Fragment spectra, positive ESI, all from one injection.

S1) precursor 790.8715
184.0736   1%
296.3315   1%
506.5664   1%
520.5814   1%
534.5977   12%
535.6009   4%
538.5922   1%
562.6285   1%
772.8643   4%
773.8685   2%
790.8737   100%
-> [M+H]+ of C54H111NO; a weak lead is N,N-dioctadecyloctadecan-1-amine oxide, CCCCCCCCCCCCCCCCCC[N+]([O-])(CCCCCCCCCCCCCCCCCC)CCCCCCCCCCCCCCCCCC or something close to it. It comes off at 72.6 min.
Peaks: 296.3315 C20H42N+; 506.5664 C35H72N+; 520.5814 C36H74N+; 534.5977 C37H76N+; 538.5922 C36H76NO+; 562.6285 C39H80N+; 772.8643 C54H110N+; 790.8737 C54H112NO+ precursor
Possible structures for C54H111NO [M+H]+ (probability): N,N-dioctadecyloctadecan-1-amine oxide, CCCCCCCCCCCCCCCCCC[N+]([O-])(CCCCCCCCCCCCCCCCCC)CCCCCCCCCCCCCCCCCC: 60%; something else: 40%

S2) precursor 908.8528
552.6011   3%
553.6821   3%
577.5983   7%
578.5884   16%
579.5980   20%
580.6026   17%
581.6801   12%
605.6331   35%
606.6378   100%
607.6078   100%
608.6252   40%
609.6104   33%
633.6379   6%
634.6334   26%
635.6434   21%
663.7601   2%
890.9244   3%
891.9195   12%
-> Ion formula probably C57H112NO6+. What was isolated is the M+2 isotope of that ion. It comes off at 72.5 min.

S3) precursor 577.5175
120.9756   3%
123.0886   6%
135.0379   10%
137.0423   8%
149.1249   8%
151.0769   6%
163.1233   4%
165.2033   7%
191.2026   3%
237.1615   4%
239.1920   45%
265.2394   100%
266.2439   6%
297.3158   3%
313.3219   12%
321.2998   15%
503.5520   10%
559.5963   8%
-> The ion is C37H69O4+. A better scan would help confirm this. Some main peaks are unassigned, so the spectrum may be mixed. It comes off at 72.5 min.

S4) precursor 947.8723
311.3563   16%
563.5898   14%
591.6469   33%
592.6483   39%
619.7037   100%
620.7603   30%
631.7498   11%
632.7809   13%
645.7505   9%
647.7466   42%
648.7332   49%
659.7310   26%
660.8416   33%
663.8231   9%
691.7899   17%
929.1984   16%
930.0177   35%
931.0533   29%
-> Ion formula probably C59H115N2O6+. Another ion of the same compound would help confirm this. It comes off at 72.6 min.

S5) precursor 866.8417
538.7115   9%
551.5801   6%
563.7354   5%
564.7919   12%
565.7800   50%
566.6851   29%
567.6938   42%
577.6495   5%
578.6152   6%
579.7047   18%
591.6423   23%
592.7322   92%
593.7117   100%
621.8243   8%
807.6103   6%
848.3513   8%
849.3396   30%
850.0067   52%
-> Ion formula probably C55H110NO5+. What was isolated is the M+2 isotope of that ion. It comes off at 72.9 min.

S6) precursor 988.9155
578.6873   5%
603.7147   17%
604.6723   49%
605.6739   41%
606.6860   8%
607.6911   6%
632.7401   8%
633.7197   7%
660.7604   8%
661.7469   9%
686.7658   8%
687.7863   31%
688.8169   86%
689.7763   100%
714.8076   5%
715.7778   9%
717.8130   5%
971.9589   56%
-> Ion formula probably C63H120NO6+. What was isolated is the M+2 isotope of that ion. It comes off at 73.1 min.

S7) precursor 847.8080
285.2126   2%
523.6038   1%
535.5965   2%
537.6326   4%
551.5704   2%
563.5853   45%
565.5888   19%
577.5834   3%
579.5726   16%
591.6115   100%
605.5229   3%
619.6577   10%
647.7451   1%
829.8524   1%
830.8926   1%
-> Ion formula probably C55H107O5+. A better scan would help confirm this. It comes off at 73.0 min.

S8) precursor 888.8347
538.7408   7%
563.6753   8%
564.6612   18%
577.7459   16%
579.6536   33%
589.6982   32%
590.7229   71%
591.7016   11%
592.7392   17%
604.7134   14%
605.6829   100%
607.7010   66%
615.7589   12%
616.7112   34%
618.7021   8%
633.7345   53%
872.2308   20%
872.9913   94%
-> Ion formula probably C57H110NO5+. A better scan would help confirm this. It comes off at 72.5 min.

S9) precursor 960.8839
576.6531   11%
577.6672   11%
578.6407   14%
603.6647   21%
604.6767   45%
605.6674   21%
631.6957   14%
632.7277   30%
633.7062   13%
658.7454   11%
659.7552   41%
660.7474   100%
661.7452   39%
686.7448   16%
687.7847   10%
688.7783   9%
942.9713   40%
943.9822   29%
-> The ion is C61H116NO6+. What was isolated is the M+2 isotope of that ion. It comes off at 72.5 min.

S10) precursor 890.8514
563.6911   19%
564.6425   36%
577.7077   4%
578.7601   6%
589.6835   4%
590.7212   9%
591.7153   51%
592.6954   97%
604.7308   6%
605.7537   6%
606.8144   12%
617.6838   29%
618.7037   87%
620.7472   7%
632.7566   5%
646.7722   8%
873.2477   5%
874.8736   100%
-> Ion formula probably C57H112NO5+. A better scan would help confirm this. It comes off at 72.9 min.

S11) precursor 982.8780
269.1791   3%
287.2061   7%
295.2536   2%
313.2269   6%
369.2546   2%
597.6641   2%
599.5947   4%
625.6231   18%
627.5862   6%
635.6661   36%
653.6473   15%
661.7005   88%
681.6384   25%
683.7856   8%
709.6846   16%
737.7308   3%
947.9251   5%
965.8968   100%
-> Ion formula probably C63H116NO6+. It comes off at 72.6 min.

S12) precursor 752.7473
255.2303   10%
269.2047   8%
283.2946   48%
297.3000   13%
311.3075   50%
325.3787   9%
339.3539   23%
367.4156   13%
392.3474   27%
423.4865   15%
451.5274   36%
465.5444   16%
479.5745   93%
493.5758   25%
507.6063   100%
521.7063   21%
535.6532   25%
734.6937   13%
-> Ion formula probably C48H98NO4+. A better scan would help confirm this. It comes off at 72.6 min.

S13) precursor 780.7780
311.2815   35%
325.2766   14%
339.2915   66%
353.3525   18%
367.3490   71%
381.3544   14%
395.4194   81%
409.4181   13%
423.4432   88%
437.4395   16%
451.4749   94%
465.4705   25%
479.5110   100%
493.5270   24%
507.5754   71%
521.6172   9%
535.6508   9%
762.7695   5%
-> Ion formula probably C50H102NO4+. A better scan would help confirm this. It comes off at 73.2 min.

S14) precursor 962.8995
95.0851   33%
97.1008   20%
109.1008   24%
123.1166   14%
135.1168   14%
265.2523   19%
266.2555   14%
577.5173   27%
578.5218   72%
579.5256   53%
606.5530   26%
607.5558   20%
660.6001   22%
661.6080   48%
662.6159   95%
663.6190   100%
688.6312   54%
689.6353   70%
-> Ion formula probably C61H118NO6+. What was isolated is the M+2 isotope of that ion. It comes off at 73.1 min.

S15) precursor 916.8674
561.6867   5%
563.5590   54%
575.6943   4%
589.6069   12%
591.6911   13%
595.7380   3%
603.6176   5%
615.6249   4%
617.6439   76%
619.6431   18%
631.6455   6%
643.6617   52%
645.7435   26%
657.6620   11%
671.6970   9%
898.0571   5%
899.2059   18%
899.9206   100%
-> Ion formula probably C59H114NO5+. A better scan would help confirm this. It comes off at 73.0 min.

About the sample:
Organism: Homo sapiens
Instrument: LTQ Orbitrap Velos
Time: 7 hours
Material: Calu-3 2B4 cells
Method: lipidomics, positive mode
Treatment: mock infection
Project: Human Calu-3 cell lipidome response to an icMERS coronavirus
